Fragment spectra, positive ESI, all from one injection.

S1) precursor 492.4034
102.129 / 100 C6H16N+ | 492.403 / 64 C30H54NO4+ precursor | 475.480 / 10 | 466.537 / 8
321.205 / 7 C19H29O4+ | 404.409 / 4 | 457.481 / 3 | 475.299 / 3
391.301 / 3
Annotation: Tentative composition C30H54NO4+. A better scan would help confirm this. Confidence 0.71. It comes off at 9.2 min.

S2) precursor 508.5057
508.509 / 100 C33H66NO2+ precursor | 338.376 / 19 C23H48N+ | 466.497 / 4 C31H64NO+ | 490.535 / 2
368.393 / 1 | 368.413 / 1 | 310.348 / 1 C21H44N+ | 466.526 / 1
412.465 / 1 | 354.371 / 1
Annotation: Tentative composition C33H66NO2+. Confidence 0.70. It comes off at 9.2 min.

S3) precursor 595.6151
595.610 / 100 C38H79N2O2+ precursor | 548.578 / 41 C37H74NO+ | 298.309 / 17 C19H40NO+ | 282.314 / 10 C19H40N+
535.568 / 4 | 317.119 / 4 | 578.560 / 3 | 280.306 / 3
577.607 / 2 C38H77N2O+ | 310.315 / 2 | 537.582 / 2 | 310.350 / 2
563.585 / 1 | 578.588 / 1 | 296.291 / 1 | 270.276 / 1
326.351 / 1 | 520.581 / 1 | 354.380 / 1
Annotation: Tentative composition C38H79N2O2+. Confidence 0.53. It comes off at 9.2 min.

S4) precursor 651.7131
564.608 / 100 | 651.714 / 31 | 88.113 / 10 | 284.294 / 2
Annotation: Reads as inorganic or metal-containing ion. A better scan would help confirm this. Confidence 0.74. It comes off at 9.2 min.

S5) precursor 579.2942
301.141 / 100 C16H22NaO4+ | 579.296 / 13 C32H44NaO8+ precursor | 533.591 / 4 | 564.610 / 3
Annotation: The ion is C32H44NaO8+. A better scan would help confirm this. Confidence 0.92. It comes off at 9.3 min.

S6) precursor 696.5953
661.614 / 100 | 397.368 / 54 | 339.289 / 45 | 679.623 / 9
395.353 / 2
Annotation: Tentative composition C45H78NO4+. A better scan would help confirm this. It comes off at 9.3 min.

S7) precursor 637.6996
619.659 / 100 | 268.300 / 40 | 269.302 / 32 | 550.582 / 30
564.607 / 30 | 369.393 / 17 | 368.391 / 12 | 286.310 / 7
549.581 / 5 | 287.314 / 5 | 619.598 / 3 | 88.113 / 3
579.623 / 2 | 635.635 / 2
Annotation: Reads as inorganic or metal-containing ion. A better scan would help confirm this. Confidence 0.71. It comes off at 9.3 min.

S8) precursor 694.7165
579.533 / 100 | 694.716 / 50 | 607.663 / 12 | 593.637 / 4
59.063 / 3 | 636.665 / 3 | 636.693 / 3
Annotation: Reads as inorganic or metal-containing ion. Confidence 0.80. It comes off at 9.3 min.

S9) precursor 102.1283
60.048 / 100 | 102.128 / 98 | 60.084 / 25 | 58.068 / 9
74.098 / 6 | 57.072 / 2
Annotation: Tentative composition C6H16N+. Some main peaks are unassigned, so the spectrum may be mixed. It comes off at 9.4 min.

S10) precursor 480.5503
480.549 / 100 C33H70N+ precursor | 479.022 / 4 | 256.300 / 3 C17H38N+ | 284.331 / 2 C19H42N+
228.268 / 2 C15H34N+
Annotation: The ion is C33H70N+. Class: Organonitrogen compounds. Confidence 0.94. It comes off at 9.5 min.
Chance of each structure for C33H69N [M+H]+: N-hexadecyl-N-methylhexadecan-1-amine, CCCCCCCCCCCCCCCCN(C)CCCCCCCCCCCCCCCC (30%); N-methyl-N-tetradecyloctadecan-1-amine, CCCCCCCCCCCCCCCCCCN(C)CCCCCCCCCCCCCC (10%); N-methyl-N-(14-methylpentadecyl)hexadecan-1-amine, CCCCCCCCCCCCCCCCN(C)CCCCCCCCCCCCCC(C)C (5%); other (55%)

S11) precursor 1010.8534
992.850 / 100 C60H114NO9+ | 1010.853 / 88 C60H116NO10+ precursor | 574.560 / 14 | 480.551 / 13 C33H70N+
592.573 / 8 | 993.848 / 6 | 264.267 / 4 C18H34N+ | 588.548 / 3
830.786 / 3 | 711.610 / 2 | 602.592 / 2 | 830.807 / 2
Annotation: [M+H]+ of C60H115NO10; a weak lead is CCCCCCCCCCCC=CC(O)C(COC1OC(CO)C(O)C(O)C1OC(=O)CCCCCCCCCCCCCCC)NC(=O)C(O)CCCCCCCCCCCCCCCCCCCC or something close to it. Confidence 0.53. It comes off at 9.5 min.
Chance of each structure for C60H115NO10 [M+H]+: CCCCCCCCCCCCCC=CC(O)C(COC1OC(CO)C(O)C(O)C1OC(=O)CCCCCCCCCCCCCCC)NC(=O)C(O)CCCCCCCCCCCCCCCCCC (27%); CCCCCCCCCCCC=CC(O)C(COC1OC(CO)C(O)C(O)C1OC(=O)CCCCCCCCCCCCCCC)NC(=O)C(O)CCCCCCCCCCCCCCCCCCCC (3%); other (70%)

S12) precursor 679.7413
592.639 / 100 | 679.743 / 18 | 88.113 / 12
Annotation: Reads as inorganic or metal-containing ion. A better scan would help confirm this. Confidence 0.53. It comes off at 9.6 min.

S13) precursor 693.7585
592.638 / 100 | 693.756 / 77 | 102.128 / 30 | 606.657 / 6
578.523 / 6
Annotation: Reads as inorganic or metal-containing ion. Confidence 0.80. It comes off at 9.6 min.

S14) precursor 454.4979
454.498 / 100 C30H64NO+ precursor | 300.326 / 29 C19H42NO+ | 282.316 / 21 C19H40N+ | 284.331 / 12 C19H42N+
283.323 / 4 | 413.265 / 2 | 410.474 / 1 C28H60N+ | 216.234 / 1
58.068 / 1 | 268.299 / 1 | 71.088 / 1
Annotation: Likely formula C30H64NO ([M]+, ion C30H64NO+). Confidence 0.78. It comes off at 9.7 min.

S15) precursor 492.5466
492.551 / 100 C34H70N+ precursor | 102.128 / 15 C6H16N+ | 284.326 / 1 | 338.381 / 1
490.986 / 1 | 60.083 / 1
Annotation: Tentative composition C34H70N+. A better scan would help confirm this. Confidence 0.81. It comes off at 9.7 min.

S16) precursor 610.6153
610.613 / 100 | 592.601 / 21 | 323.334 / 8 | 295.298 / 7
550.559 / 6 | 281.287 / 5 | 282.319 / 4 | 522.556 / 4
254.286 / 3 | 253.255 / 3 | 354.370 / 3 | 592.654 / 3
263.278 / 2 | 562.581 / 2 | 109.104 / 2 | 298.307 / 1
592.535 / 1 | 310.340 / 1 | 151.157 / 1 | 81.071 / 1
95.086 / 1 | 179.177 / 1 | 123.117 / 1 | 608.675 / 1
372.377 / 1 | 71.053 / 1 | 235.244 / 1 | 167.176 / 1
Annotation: Tentative composition C39H80NO3+. A better scan would help confirm this. It comes off at 9.8 min.

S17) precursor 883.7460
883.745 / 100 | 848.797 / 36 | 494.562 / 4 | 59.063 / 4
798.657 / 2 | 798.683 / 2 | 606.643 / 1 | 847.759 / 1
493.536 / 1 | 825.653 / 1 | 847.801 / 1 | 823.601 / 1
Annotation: The ion is C55H99N2O6+. This ion alone may not settle the call. It comes off at 9.8 min.

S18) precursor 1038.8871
1020.881 / 100 C62H118NO9+ | 1038.890 / 46 C62H120NO10+ precursor | 602.587 / 13 C40H76NO2+ | 620.594 / 11 C40H78NO3+
264.267 / 4
Annotation: Likely formula C62H119NO10 ([M+H]+, ion C62H120NO10+). Class: Sphingolipids. Confidence 0.98. It comes off at 9.8 min.
Chance of each structure for C62H119NO10 [M+H]+: CCCCCCCCCCCCCC=CC(O)C(COC1OC(CO)C(O)C(O)C1OC(=O)CCCCCCCCCCCCCCC)NC(=O)C(O)CCCCCCCCCCCCCCCCCCCC (30%); CCCCCCCCCCCC=CC(O)C(COC1OC(CO)C(O)C(O)C1OC(=O)CCCCCCCCCCCCCCC)NC(=O)C(O)CCCCCCCCCCCCCCCCCCCCCC (6%); other (64%)

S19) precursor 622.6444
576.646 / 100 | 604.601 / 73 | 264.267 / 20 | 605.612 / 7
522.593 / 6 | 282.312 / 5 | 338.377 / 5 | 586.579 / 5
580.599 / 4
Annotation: Reads as inorganic or metal-containing ion. Confidence 0.80. It comes off at 9.8 min.

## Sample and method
Sample origin: Mus musculus
Study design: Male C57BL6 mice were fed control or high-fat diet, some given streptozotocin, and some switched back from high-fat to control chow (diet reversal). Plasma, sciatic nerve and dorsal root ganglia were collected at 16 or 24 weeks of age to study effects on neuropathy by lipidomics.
Strain: C57BL/6
Material: sciatic nerve
Treatment: high-fat diet, diet reversed to control
Time: 24 weeks of age
Data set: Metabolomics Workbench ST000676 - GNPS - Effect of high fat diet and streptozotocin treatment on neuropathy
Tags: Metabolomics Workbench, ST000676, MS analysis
